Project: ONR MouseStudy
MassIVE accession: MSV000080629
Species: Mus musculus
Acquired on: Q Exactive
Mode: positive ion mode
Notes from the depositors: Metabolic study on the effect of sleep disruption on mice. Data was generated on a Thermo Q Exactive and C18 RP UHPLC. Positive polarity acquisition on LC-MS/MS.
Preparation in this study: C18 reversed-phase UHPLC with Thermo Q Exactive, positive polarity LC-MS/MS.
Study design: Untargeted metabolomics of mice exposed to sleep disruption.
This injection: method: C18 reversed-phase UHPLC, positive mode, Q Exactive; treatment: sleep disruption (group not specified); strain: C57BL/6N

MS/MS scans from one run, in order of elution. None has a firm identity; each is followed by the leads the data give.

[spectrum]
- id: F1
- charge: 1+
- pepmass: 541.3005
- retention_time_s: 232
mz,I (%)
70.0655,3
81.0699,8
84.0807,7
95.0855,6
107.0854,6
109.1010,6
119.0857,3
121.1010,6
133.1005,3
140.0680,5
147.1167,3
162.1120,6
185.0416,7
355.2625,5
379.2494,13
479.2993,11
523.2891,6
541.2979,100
Precursor loses H2O to 523.2891, C6H10O5 to 379.2494. Fragments with one fitting formula: 147.1167 C11H15+, 133.1005 C10H13+, 121.1010 C9H13+, 119.0857 C9H11+, 109.1010 C8H13+, 107.0854 C8H11+, 95.0855 C7H11+, 84.0807 C5H10N+, 81.0699 C6H9+, 70.0655 C4H8N+. Possible markers: 84.0807 (lysine or pipecolate immonium), 70.0655 (proline immonium).

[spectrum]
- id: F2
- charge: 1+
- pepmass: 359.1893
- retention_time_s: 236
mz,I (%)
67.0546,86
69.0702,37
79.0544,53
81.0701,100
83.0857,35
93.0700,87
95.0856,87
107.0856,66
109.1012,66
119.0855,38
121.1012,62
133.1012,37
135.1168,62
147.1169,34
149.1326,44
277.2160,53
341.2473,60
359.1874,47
Fragments with one fitting formula: 149.1326 C11H17+, 147.1169 C11H15+, 135.1168 C10H15+, 133.1012 C10H13+, 121.1012 C9H13+, 119.0855 C9H11+, 109.1012 C8H13+, 107.0856 C8H11+, 95.0856 C7H11+, 93.0700 C7H9+, 83.0857 C6H11+, 81.0701 C6H9+, 79.0544 C6H7+, 69.0702 C5H9+, 67.0546 C5H7+.

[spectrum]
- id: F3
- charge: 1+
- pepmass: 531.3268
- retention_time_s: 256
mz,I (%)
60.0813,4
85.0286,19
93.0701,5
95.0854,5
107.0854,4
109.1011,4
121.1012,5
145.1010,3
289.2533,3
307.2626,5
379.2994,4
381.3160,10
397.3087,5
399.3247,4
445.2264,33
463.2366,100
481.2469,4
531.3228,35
Fragments with one fitting formula: 95.0854 C7H11+, 93.0701 C7H9+, 85.0286 C4H5O2+. Possible markers: 85.0286 (the acylcarnitine marker).

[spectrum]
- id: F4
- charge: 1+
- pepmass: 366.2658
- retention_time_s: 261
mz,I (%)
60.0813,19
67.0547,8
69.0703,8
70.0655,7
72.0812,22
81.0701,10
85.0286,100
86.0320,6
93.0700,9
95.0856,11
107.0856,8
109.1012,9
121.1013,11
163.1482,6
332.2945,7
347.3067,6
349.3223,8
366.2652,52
Tentatively the lipid CAR 14:3 (C21H35NO4, [M+H]+).
Peak assignments: 60.0813 C3H10N+; 67.0547 C5H7+; 69.0703 C5H9+; 70.0655 C4H8N+; 72.0812 C4H10N+; 81.0701 C6H9+; 85.0286 C4H5O2+; 93.0700 C7H9+; 95.0856 C7H11+; 107.0856 C8H11+; 109.1012 C8H13+; 121.1013 C9H13+; 163.1482 C12H19+; 366.2652 precursor

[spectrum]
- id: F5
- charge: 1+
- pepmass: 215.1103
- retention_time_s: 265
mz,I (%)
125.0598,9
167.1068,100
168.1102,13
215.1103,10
Precursor loses CH4S to 167.1068. Ranked ion formulas (unconfirmed): C11H19O2S+, score 0.39.

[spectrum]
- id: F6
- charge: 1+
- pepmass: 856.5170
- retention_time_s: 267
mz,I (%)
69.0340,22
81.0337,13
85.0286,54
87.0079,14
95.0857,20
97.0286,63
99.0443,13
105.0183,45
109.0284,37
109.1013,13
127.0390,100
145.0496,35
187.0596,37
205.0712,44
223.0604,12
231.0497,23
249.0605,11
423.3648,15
Fragments with one fitting formula: 109.1013 C8H13+, 105.0183 C3H5O4+, 99.0443 C5H7O2+, 97.0286 C5H5O2+, 95.0857 C7H11+, 87.0079 C3H3O3+, 85.0286 C4H5O2+, 81.0337 C5H5O+, 69.0340 C4H5O+.

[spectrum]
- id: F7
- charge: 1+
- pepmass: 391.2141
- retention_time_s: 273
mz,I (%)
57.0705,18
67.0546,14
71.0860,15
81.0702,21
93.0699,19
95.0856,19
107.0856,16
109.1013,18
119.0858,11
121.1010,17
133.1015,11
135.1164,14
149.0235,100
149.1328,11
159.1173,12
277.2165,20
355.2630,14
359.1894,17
Precursor loses CH4O to 359.1894. Fragments with one fitting formula: 159.1173 C12H15+, 149.1328 C11H17+, 135.1164 C10H15+, 133.1015 C10H13+, 121.1010 C9H13+, 119.0858 C9H11+, 109.1013 C8H13+, 107.0856 C8H11+, 95.0856 C7H11+, 93.0699 C7H9+, 81.0702 C6H9+, 71.0860 C5H11+, 67.0546 C5H7+, 57.0705 C4H9+. Ranked ion formulas (unconfirmed): C21H32N2O3P+, score 0.22.

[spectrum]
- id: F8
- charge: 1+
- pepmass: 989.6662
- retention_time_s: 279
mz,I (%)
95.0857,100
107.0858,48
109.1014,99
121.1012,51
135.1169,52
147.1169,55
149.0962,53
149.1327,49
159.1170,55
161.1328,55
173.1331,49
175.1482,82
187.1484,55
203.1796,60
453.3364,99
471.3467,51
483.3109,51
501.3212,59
Fragments with one fitting formula: 173.1331 C13H17+, 161.1328 C12H17+, 159.1170 C12H15+, 149.1327 C11H17+, 147.1169 C11H15+, 135.1169 C10H15+, 121.1012 C9H13+, 109.1014 C8H13+, 107.0858 C8H11+, 95.0857 C7H11+.

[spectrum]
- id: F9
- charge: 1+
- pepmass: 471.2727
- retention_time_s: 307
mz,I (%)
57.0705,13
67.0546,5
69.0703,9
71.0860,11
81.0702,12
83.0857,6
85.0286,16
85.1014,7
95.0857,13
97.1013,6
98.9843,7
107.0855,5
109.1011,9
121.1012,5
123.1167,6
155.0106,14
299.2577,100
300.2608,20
Probably LPG 15:0, C21H43O9P, as [M+H]+.
Peak assignments: 57.0705 C4H9+; 67.0546 C5H7+; 69.0703 C5H9+; 71.0860 C5H11+; 81.0702 C6H9+; 83.0857 C6H11+; 85.0286 C4H5O2+; 85.1014 C6H13+; 95.0857 C7H11+; 97.1013 C7H13+; 98.9843 H4O4P+; 107.0855 C8H11+; 109.1011 C8H13+; 121.1012 C9H13+; 123.1167 C9H15+; 155.0106 C3H8O5P+; 299.2577 C18H35O3+
